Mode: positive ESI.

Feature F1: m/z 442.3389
strong (>30%): 425.3105 [C21H45O8+ (loss of NH3)] 442.3354 [C21H48NO8+ precursor]
medium (5-30%): 59.0518 59.0623 117.0904 [C6H13O2+] 175.1333 [C9H19O3+] 233.1738 [C12H25O4+] 382.1913
Likely PPG (7), CC(O)COC(C)COC(C)COC(C)COC(C)COC(C)COC(C)CO or a close isomer (C21H44O8, [M+NH4]+). Estimated probability 0.76. Retention time: 9.5 min.
Chance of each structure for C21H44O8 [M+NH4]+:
- PPG (7), CC(O)COC(C)COC(C)COC(C)COC(C)COC(C)COC(C)CO 20%
- CC(O)COCC(C)OCC(C)OCC(C)OCC(C)OCC(C)OCC(C)O 7%
- OCCCOCCCOCCCOCCCOCCCOCCCOCCCO 6%
- something else 67%

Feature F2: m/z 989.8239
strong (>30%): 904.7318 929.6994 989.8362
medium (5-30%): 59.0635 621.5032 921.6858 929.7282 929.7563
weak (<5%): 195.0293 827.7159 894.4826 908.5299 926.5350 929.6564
Tentative composition C63H109N2O6+. Another ion of the same compound would help confirm this. Retention time: 10.4 min.

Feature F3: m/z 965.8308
strong (>30%): 965.8262 [C61H109N2O6+ precursor]
medium (5-30%): 59.0625 880.7451 [C56H98NO6+ (loss of C5H11N)]
weak (<5%): 603.5292 905.7466 921.7348
Tentative composition C61H109N2O6+. Another ion of the same compound would help confirm this. Estimated probability 0.72. Retention time: 10.5 min.

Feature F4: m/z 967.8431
strong (>30%): 882.7516 [C56H100NO6+ (loss of C5H11N)] 967.8443 [C61H111N2O6+ precursor]
medium (5-30%): 882.7895 [C57H104NO5+ (loss of C4H7NO)]
weak (<5%): 59.0634
Tentative composition C61H111N2O6+. Another ion of the same compound would help confirm this. Estimated probability 0.71. Retention time: 10.7 min.

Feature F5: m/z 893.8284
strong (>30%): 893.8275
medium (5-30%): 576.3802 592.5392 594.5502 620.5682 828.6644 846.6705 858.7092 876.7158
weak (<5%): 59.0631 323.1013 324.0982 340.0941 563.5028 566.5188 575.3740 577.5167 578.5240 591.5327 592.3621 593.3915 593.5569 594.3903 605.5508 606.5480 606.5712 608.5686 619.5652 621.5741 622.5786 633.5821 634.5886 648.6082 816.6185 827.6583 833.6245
Tentative composition C56H110NO6+. The selected precursor is its M+1 isotope peak. Retention time: 10.9 min.

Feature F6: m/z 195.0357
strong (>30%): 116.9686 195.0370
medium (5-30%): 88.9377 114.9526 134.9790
Reads as inorganic or metal-containing ion. Estimated probability 0.80. Retention time: 11.1 min.

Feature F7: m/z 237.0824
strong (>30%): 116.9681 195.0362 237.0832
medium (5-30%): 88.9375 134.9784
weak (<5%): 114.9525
Reads as calcium adduct ion (CaC8H21O3S+). Estimated probability 0.93. Retention time: 11.1 min.

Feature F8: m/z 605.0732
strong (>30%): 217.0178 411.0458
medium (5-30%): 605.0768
Candidate ion formulas, none certain: C19H26O20P+ 0.13. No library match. Retention time: 11.3 min.

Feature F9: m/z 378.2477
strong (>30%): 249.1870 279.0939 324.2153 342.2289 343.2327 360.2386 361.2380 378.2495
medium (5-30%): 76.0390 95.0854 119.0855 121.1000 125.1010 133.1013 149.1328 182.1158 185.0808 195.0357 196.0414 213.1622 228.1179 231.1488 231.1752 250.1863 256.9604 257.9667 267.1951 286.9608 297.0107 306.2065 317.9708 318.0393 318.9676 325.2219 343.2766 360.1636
Tentative composition C18H36NO7+. Retention time: 11.4 min.

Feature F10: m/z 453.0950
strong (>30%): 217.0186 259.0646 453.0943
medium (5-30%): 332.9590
Candidate ion formulas, none certain: C19H21N2O9S+ 0.21. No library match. Retention time: 11.5 min.

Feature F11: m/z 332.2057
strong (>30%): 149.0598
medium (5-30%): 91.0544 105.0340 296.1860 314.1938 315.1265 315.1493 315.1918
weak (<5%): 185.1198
Neutral losses: 2 H2O to 296.1860. Low-mass fragments fit 91.0544 C7H7+. No confident formula. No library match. Retention time: 12.1 min.

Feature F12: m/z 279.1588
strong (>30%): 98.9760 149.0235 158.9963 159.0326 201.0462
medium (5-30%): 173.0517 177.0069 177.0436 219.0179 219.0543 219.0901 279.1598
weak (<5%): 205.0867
Reads as calcium adduct ion (CaC10H27N2O4+). Estimated probability 0.73. Retention time: 12.6 min.

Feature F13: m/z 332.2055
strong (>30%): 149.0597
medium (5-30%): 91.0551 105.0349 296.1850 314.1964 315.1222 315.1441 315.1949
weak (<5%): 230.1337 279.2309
Neutral losses: 2 H2O to 296.1850. Low-mass fragments fit 91.0551 C7H7+. No confident formula. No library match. Retention time: 13.5 min.

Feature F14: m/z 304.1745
strong (>30%): 113.0602 [C6H9O2+ (loss of C8H17NO4)]
medium (5-30%): 69.0353 287.1498 [C14H23O6+ (loss of NH3)] 304.1775 [C14H26NO6+ precursor]
Tentative composition C14H26NO6+. This spectrum alone may not be enough to confirm it. Estimated probability 0.69. Retention time: 14.3 min.
Chance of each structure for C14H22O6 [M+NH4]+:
- C=C(C)C(=O)OCCOCCOCCOC(=O)C(=C)C 38%
- something else 62%

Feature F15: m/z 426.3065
strong (>30%): 101.0607 [C5H9O2+] 409.2799 [C20H41O8+ (loss of NH3)] 426.3063 [C20H44NO8+ precursor]
medium (5-30%): 217.1438 [C11H21O4+] 336.8617 354.8747
weak (<5%): 87.0471 366.2043 372.8821 409.2385
Tentative composition C20H44NO8+. Estimated probability 0.57. Retention time: 14.6 min.
Chance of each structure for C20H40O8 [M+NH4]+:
- CC(=O)OCC(C)OCC(C)OCC(C)OCC(C)OCC(C)OCC(C)O (in silico) 11%
- something else 89%

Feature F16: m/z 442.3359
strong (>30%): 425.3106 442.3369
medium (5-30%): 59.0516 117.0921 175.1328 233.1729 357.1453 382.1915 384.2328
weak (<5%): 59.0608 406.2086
Neutral losses: NH3 to 425.3106. Low-mass fragments fit 117.0921 C6H13O2+. No confident formula. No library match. Retention time: 14.8 min.

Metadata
Sample origin: Homo sapiens
Clinical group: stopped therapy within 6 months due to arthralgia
Treatment: before aromatase inhibitor therapy
Material: serum
Method: positive mode
Time: baseline
Data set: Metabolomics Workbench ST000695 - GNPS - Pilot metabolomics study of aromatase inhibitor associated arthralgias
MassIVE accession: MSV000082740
